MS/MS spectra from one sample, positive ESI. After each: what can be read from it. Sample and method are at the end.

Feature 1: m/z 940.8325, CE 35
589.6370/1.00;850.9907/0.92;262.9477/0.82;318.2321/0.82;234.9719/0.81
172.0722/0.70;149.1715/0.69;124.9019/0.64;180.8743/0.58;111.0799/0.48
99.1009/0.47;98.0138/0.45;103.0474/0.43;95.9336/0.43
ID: Tentative composition C60H110NO6+. A better scan would help confirm this. Some main peaks are unassigned, so the spectrum may be mixed. tR 12.2 min.

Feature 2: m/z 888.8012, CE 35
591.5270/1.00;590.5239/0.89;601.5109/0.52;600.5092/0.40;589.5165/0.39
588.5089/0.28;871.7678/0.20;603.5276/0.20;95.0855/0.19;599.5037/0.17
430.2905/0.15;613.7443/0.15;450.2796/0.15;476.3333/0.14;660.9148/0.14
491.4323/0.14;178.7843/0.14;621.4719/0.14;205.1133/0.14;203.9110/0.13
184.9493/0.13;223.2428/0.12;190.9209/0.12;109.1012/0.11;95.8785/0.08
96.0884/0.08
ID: Composition C56H106NO6+; not identified further. tR 12.2 min.

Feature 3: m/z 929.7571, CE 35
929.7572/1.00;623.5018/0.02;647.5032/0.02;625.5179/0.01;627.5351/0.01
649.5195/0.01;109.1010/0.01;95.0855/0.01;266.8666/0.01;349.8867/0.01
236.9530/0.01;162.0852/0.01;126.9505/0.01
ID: Ion C59H102NaO6+, likely [M+Na]+ of C59H102O6; structure open. The spectrum may be mixed. tR 12.2 min.
Fragment ions: 95.0855 C7H11+ | 109.1010 C8H13+ | 627.5351 C41H71O4+ | 929.7572 C59H102NaO6+ (precursor)

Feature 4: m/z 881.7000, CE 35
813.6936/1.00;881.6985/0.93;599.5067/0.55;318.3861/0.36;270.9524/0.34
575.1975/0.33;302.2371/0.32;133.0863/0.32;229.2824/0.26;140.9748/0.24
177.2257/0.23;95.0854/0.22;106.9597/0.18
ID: Tentative composition C54H98KO6+. This ion alone may not settle the call. tR 12.2 min.

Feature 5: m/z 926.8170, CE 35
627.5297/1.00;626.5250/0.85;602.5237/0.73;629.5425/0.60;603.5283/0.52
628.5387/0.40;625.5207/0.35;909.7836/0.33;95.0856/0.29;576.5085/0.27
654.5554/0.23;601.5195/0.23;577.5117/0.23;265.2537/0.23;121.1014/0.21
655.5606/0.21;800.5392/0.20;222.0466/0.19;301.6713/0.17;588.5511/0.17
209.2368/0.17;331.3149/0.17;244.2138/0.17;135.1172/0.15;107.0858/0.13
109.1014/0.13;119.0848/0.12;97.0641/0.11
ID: Composition C59H108NO6+; not identified further. tR 12.2 min.

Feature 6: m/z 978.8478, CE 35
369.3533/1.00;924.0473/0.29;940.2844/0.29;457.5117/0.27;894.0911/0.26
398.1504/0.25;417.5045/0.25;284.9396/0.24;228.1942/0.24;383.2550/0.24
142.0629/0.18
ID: Tentative composition C63H112NO6+. A better scan would help confirm this. tR 12.2 min.

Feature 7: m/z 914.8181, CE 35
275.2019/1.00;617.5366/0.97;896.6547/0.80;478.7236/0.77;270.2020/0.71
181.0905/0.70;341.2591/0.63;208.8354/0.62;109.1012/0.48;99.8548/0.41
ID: Tentative composition C58H108NO6+. Some main peaks are unassigned, so the spectrum may be mixed. tR 12.2 min.

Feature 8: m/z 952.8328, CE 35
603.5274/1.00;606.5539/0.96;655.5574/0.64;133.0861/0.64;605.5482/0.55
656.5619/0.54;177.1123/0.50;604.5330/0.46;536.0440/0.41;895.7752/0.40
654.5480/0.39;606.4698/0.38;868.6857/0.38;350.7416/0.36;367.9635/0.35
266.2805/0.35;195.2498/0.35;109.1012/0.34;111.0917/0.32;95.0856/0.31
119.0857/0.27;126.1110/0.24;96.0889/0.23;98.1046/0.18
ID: Tentative composition C61H110NO6+. tR 12.2 min.

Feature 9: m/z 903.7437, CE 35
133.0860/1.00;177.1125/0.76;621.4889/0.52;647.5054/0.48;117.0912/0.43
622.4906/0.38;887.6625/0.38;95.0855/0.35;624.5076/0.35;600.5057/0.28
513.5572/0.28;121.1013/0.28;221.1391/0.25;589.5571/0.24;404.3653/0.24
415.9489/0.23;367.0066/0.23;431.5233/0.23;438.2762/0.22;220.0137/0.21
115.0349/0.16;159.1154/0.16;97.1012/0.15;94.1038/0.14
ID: Tentative composition C57H100NaO6+. tR 12.2 min.
Fragment ions: 95.0855 C7H11+ | 97.1012 C7H13+ | 117.0912 C6H13O2+ | 121.1013 C9H13+ | 404.3653 C27H48O2+• | 438.2762 C28H38O4+• | 589.5571 C39H73O3+ | 621.4889 C41H65O4+ | 624.5076 C39H69NaO4+•

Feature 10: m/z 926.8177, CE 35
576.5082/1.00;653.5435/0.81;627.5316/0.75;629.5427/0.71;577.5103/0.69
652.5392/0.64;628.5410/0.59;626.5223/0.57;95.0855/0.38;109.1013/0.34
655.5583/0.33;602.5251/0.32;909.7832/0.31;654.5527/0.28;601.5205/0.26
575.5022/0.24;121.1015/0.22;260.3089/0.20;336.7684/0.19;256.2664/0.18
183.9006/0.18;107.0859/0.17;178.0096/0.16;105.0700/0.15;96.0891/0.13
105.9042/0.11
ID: Tentative composition C59H108NO6+. tR 12.2 min.

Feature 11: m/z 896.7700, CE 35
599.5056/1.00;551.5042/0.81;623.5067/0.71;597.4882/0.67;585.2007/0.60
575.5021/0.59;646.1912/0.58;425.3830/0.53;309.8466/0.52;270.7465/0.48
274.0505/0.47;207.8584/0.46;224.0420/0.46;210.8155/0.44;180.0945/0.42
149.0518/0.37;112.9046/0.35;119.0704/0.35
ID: Tentative composition C57H102NO6+. tR 12.2 min.

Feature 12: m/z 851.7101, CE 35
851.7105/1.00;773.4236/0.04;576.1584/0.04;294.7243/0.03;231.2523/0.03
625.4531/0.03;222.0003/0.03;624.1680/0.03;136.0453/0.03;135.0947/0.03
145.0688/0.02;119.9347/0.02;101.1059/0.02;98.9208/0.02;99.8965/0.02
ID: Tentative composition C55H95O6+. A better scan would help confirm this. tR 12.2 min.

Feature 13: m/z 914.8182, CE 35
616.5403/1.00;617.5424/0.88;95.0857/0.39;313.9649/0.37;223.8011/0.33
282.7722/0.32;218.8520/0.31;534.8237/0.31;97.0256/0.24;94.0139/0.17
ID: Ion C58H108NO6+, likely [M+NH4]+ of C58H104O6; structure open. tR 12.2 min.

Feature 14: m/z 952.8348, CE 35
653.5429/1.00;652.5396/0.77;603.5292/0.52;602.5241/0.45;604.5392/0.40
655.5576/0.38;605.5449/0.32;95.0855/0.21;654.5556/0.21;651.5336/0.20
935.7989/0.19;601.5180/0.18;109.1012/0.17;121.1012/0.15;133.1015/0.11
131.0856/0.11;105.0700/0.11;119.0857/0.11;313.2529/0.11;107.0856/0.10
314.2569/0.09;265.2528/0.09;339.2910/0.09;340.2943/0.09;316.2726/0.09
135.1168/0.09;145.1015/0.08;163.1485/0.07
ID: Composition C61H110NO6+; not identified further. tR 12.2 min.

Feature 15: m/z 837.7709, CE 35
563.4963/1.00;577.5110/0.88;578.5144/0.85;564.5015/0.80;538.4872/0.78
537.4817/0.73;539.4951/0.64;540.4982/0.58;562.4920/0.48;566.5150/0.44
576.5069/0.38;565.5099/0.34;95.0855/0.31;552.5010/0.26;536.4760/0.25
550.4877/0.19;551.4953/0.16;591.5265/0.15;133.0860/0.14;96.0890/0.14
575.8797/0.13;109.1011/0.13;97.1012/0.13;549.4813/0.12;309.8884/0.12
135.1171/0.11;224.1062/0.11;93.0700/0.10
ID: Tentative composition C51H101N2O6+. This ion alone may not settle the call. tR 12.3 min.

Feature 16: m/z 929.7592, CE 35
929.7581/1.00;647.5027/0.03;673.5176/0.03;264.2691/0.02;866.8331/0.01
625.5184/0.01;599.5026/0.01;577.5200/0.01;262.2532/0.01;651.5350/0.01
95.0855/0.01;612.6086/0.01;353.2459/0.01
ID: Tentative composition C61H101O6+. A better scan would help confirm this. tR 12.3 min.
Fragment ions: 95.0855 C7H11+ | 577.5200 C37H69O4+ | 599.5026 C39H67O4+ | 625.5184 C41H69O4+ | 647.5027 C43H67O4+ | 651.5350 C43H71O4+ | 673.5176 C45H69O4+ | 929.7581 C61H101O6+ (precursor)

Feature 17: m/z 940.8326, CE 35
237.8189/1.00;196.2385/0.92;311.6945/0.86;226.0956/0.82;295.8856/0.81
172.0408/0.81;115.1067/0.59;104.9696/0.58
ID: Tentative composition C60H110NO6+. Some main peaks are unassigned, so the spectrum may be mixed. tR 12.3 min.

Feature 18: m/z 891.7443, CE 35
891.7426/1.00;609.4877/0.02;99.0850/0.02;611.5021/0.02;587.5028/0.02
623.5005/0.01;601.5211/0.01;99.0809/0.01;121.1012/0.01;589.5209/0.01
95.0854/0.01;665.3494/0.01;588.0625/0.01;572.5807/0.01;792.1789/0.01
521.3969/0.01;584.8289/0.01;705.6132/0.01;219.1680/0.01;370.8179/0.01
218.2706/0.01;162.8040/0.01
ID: Tentative composition C56H100NaO6+. tR 12.3 min.
Fragment ions: 95.0854 C7H11+ | 99.0809 C6H11O+ | 121.1012 C9H13+ | 521.3969 C33H54NaO3+ | 589.5209 C38H69O4+ | 601.5211 C39H69O4+ | 623.5005 C39H68NaO4+ | 705.6132 C46H82NaO3+ loss of C10H18O3 | 891.7426 C56H100NaO6+ (precursor)

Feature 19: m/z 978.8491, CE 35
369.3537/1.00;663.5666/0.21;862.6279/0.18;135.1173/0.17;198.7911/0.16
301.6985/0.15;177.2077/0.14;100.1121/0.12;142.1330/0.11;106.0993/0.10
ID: Tentative composition C63H112NO6+. tR 12.3 min.

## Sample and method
Sample origin: Homo sapiens
Acquired on: Obitrap ID-X Tribrid
Sample metadata: decomposition stage: Fresh; clinical group: deceased body donor; material: tibial bone; method: reversed-phase C18, positive ESI, lipidomics; time: 2-10 days (fresh, pre-placement)
Title: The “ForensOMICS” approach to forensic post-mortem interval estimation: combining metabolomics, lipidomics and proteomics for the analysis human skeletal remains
